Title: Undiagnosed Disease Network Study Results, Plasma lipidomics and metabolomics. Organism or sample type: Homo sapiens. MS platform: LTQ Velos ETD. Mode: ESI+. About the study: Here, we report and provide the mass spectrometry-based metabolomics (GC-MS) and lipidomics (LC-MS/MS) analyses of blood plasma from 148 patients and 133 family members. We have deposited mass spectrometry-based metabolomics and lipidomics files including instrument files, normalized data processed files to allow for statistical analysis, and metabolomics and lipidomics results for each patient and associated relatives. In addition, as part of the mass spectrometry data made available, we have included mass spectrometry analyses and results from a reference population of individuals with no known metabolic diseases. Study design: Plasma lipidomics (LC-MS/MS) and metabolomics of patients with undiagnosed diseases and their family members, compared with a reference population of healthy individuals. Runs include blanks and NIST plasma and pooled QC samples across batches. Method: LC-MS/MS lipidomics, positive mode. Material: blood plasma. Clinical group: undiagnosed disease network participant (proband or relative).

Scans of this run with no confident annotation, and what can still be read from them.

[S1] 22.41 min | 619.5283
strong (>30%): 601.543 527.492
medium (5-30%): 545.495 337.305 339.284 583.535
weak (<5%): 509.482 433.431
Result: Best ion formula, uncertain: C39H71O5+. A better scan would help confirm this. Some main peaks are unassigned, so the spectrum may be mixed.

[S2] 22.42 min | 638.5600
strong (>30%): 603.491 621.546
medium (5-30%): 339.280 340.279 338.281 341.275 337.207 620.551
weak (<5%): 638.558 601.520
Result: Best ion formula, uncertain: C39H74NO5+. What was isolated is the M+2 isotope of that ion.

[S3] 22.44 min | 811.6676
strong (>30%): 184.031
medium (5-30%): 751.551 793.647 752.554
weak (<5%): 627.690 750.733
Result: Tentatively the lipid SM 42:3;O2 (C47H91N2O6P, [M+H]+).

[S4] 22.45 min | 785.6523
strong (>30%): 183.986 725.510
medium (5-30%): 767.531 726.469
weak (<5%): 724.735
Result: Best ion formula, uncertain: C45H90N2O6P+. A better scan would help confirm this.

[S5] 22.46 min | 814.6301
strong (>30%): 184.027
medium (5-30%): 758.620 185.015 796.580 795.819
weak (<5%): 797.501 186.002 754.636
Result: Best ion formula, uncertain: C46H89NO8P+. A better scan would help confirm this.

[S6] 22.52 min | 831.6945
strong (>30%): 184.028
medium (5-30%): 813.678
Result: Likely the lipid SM 42:1;O3 (C47H95N2O7P, [M+H]+). A better scan would help confirm this.
Peak assignments: 184.028 C8H9O3P+•

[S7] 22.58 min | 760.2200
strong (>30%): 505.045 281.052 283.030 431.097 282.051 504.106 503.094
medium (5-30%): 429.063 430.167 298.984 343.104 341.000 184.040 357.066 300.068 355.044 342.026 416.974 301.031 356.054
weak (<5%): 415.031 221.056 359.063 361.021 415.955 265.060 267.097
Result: Reads as siloxane background ion. A better scan would help confirm this.

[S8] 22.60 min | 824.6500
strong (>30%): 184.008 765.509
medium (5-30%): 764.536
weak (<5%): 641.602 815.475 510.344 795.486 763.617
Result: Best ion formula, uncertain: C48H91NO7P+. A better scan would help confirm this.

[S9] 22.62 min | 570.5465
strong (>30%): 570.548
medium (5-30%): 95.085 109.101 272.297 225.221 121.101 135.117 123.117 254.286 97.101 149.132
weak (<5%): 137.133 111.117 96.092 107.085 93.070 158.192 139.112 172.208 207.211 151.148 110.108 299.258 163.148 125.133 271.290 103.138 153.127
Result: Low-mass fragments fit 163.148 C12H19+, 151.148 C11H19+, 149.132 C11H17+, 139.112 C9H15O+, 137.133 C10H17+, 135.117 C10H15+, 125.133 C9H17+, 123.117 C9H15+, 121.101 C9H13+, 111.117 C8H15+, 109.101 C8H13+, 107.085 C8H11+, 97.101 C7H13+, 95.085 C7H11+, 93.070 C7H9+. No formula scored well. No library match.

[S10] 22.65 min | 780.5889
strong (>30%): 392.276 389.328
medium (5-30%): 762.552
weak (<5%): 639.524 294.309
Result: Best ion formula, uncertain: C45H83NO7P+.

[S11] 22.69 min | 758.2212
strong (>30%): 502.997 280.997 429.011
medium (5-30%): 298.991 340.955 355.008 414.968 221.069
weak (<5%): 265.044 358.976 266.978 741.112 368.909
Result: Reads as siloxane background ion. A better scan would help confirm this.

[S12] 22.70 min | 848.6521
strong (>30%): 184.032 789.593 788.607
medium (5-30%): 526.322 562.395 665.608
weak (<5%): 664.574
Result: C50H91NO7P+; most likely C50H90NO7P as [M+H]+. No structure assigned. A better scan would help confirm this.
Peak assignments: 788.607 C48H85O6P+•

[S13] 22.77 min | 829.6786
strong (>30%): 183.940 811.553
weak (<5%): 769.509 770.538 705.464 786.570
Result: Best ion formula, uncertain: C47H94N2O7P+. A better scan would help confirm this. Some main peaks are unassigned, so the spectrum may be mixed.

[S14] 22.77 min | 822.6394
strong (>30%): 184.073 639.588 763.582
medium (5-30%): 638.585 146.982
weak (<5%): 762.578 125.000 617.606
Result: Tentatively the lipid PC O-40:5 (C48H88NO7P, [M+H]+).
Peak assignments: 762.578 C45H81NO6P+ loss of C3H8O; 639.588 C47H75+ loss of CH14NO7P; 638.585 C43H76NO2+ loss of C5H13O5P; 184.073 C5H15NO4P+

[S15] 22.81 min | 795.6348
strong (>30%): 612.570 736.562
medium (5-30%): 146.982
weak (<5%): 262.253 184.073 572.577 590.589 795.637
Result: C44H89N2NaO6P+; most likely C44H89N2O6P as [M+Na]+. No structure assigned. Likely class: Sphingolipids.
Peak assignments: 795.637 C44H89N2NaO6P+ precursor; 736.562 C41H80NNaO6P+ loss of C3H9N; 262.253 C18H32N+; 146.982 C2H5NaO4P+

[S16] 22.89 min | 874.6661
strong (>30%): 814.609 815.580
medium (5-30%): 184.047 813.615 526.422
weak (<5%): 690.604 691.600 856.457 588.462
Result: Best ion formula, uncertain: C52H93NO7P+. A better scan would help confirm this.
Peak assignments: 814.609 C49H85NO6P+ loss of C3H8O; 813.615 C50H86O6P+ loss of C2H7NO; 526.422 C27H61NO6P+

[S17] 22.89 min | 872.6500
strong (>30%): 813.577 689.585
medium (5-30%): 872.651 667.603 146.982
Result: C50H92NNaO7P+; most likely C50H92NO7P as [M+Na]+. No structure assigned.
Peak assignments: 872.651 C50H92NNaO7P+ precursor; 813.577 C47H83NaO7P+ loss of C3H9N; 667.603 C45H79O3+; 146.982 C2H5NaO4P+

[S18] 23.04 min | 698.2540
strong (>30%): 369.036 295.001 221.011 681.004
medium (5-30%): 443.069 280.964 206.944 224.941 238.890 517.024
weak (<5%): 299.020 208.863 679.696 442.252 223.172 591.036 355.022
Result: Reads as siloxane background ion. A better scan would help confirm this.

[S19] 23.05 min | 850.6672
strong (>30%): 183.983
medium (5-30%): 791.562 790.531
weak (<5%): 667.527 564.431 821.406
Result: Ion formula C50H93NO7P+; adduct and structure open. A better scan would help confirm this. Some main peaks are unassigned, so the spectrum may be mixed.
